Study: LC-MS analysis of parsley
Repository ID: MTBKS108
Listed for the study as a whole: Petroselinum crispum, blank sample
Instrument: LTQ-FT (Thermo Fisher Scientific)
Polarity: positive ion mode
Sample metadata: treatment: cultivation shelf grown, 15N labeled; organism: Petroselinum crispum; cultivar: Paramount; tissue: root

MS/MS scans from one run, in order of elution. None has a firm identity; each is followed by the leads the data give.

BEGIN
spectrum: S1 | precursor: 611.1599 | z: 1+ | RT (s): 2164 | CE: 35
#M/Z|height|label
287.1133|28|C13H19O7+
449.0929|100|C17H21O14+
END
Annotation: Ion formula probably C27H31O16+. Estimated probability 0.89.

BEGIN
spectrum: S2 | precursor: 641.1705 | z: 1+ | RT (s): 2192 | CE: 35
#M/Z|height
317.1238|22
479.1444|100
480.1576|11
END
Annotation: Ion formula probably C28H33O17+. A better scan would help confirm this. Much of the strong signal is not assigned to this ion.

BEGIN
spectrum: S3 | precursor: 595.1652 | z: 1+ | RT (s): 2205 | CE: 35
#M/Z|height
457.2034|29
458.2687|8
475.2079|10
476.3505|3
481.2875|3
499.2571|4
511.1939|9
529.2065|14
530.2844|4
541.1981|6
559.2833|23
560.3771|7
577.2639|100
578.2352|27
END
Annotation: Ion formula probably C27H31O15+. A better scan would help confirm this. Much of the strong signal is not assigned to this ion.

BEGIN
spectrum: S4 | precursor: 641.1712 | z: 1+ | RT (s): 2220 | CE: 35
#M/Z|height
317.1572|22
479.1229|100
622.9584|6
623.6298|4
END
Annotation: Ion C28H33O17+, likely [M]+ of C28H33O17; structure open.

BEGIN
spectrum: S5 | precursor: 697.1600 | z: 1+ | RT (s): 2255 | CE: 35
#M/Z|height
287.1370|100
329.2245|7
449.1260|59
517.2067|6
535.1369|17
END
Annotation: Formula candidates: C24H34N4O18P+ (score 0.16, explains 89%).

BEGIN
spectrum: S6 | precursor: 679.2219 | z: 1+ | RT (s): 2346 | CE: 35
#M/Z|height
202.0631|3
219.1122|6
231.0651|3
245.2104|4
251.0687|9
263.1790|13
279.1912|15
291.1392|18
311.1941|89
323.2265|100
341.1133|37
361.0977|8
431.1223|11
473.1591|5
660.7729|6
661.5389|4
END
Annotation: Ion formula probably C30H40NaO16+. A better scan would help confirm this. Much of the strong signal is not assigned to this ion.

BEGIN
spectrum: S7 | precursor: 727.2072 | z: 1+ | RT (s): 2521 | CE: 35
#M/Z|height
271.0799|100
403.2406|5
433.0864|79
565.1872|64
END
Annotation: Formula candidates: C26H40N4O18P+ (score 0.17, explains 93%).

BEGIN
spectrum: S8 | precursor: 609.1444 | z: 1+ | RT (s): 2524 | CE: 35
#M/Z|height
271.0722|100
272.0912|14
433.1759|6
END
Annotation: Ion formula probably C27H29O16+. A better scan would help confirm this. Much of the strong signal is not assigned to this ion.

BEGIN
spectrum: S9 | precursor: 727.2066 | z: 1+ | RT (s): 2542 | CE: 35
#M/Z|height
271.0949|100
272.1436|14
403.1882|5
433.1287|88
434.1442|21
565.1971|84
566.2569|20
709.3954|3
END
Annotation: Formula candidates: C26H40N4O18P+ (score 0.15, explains 96%).

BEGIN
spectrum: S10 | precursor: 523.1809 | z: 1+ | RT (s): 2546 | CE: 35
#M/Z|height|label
160.8697|6|
251.2513|3|
283.1542|10|C15H23O5+
314.1937|5|
315.1295|100|C11H23O10+
343.2344|6|
435.7440|4|
475.8571|4|
476.5215|9|
477.2584|31|
504.2936|8|
505.3615|18|
513.8681|7|
END
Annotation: Ion formula probably C25H31O12+. Estimated probability 0.81.

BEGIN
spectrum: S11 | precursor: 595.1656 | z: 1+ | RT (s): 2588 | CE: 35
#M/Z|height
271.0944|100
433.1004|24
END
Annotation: Ion formula probably C27H31O15+. A better scan would help confirm this.

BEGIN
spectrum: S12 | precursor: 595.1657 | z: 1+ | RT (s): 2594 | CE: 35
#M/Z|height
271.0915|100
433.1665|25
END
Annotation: Ion formula probably C27H31O15+. A better scan would help confirm this. Much of the strong signal is not assigned to this ion.

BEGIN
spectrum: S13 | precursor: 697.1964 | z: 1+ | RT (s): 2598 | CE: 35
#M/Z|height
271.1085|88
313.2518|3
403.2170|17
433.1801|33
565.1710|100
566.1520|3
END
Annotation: Formula candidates: C25H38N4O17P+ (score 0.14, explains 97%).

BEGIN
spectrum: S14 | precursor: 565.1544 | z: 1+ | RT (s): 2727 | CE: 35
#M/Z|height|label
271.0595|100|C15H11O5+
433.1288|42|C25H21O7+
END
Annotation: Ion formula C26H29O14+; adduct and structure open. Estimated probability 0.92.
Possible structures (probability): Apiin, O=c1cc(-c2ccc(O)cc2)oc2cc(OC3OC(CO)C(O)C(O)C3OC3OCC(O)(CO)C3O)cc(O)c12 as [M+H]+: 26% | Pelargonidin 3-lathyroside, OCC1OC(Oc2cc3c(O)cc(O)cc3[o+]c2-c2ccc(O)cc2)C(OC2OCC(O)C(O)C2O)C(O)C1O as [M]+: 6% | other: 68%

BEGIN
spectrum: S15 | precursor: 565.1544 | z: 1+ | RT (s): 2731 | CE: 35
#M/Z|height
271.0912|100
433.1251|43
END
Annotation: Ion formula probably C26H29O14+. A better scan would help confirm this. Much of the strong signal is not assigned to this ion.

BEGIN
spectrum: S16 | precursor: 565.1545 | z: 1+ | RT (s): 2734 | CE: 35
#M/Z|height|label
271.1117|100|C20H15O+
403.2165|4|
433.1217|40|
END
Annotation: Tentatively Apiin, O=c1cc(-c2ccc(O)cc2)oc2cc(OC3OC(CO)C(O)C(O)C3OC3OCC(O)(CO)C3O)cc(O)c12 or a related isomer (C26H28O14, [M+H]+). A better scan would help confirm this. Estimated probability 0.52.
Possible structures (probability): Apiin, O=c1cc(-c2ccc(O)cc2)oc2cc(OC3OC(CO)C(O)C(O)C3OC3OCC(O)(CO)C3O)cc(O)c12 as [M+H]+: 52% | Pelargonidin 3-lathyroside, OCC1OC(Oc2cc3c(O)cc(O)cc3[o+]c2-c2ccc(O)cc2)C(OC2OCC(O)C(O)C2O)C(O)C1O as [M]+: 5% | other: 43%

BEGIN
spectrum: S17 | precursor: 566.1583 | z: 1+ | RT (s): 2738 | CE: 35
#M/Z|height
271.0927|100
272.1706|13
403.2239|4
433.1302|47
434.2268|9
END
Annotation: Ion formula C26H29O14+; adduct and structure open. The selected precursor is its M+1 isotope peak.

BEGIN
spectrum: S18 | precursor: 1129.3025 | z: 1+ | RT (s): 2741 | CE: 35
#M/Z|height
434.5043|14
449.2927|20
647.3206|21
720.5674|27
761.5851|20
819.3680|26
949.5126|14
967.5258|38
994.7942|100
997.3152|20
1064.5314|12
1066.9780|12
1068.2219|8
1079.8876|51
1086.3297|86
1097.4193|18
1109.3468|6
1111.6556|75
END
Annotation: Ion formula probably C52H57O28+. This ion alone may not settle the call. Much of the strong signal is not assigned to this ion.

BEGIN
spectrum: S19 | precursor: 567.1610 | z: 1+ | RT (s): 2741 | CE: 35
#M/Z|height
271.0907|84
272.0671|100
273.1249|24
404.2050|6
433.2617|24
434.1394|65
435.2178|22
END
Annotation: Ion formula probably C26H29O14+. The selected precursor is its M+2 isotope peak.

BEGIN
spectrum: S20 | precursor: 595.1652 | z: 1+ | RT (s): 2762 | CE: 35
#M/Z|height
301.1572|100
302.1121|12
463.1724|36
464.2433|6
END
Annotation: Ion formula C27H31O15+; adduct and structure open. A better scan would help confirm this.

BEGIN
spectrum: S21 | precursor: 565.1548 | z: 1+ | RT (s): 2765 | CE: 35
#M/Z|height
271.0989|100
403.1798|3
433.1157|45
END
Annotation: Ion formula probably C26H29O14+. A better scan would help confirm this.

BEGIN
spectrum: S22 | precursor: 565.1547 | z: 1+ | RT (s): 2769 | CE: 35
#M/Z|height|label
271.1126|100|C20H15O+
272.1675|13|
403.2090|4|
433.0892|49|
434.2270|10|
END
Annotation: Ion formula probably C26H29O14+. A better scan would help confirm this. Estimated probability 0.77.
Possible structures for C26H28O14 [M+H]+ (probability): CC(=O)OCC1OC(OC2=CC(=O)c3c(O)c(C)c(C)c(O)c3C2=O)C(OC(C)=O)C(OC(C)=O)C1OC(C)=O: 13% | other: 87%
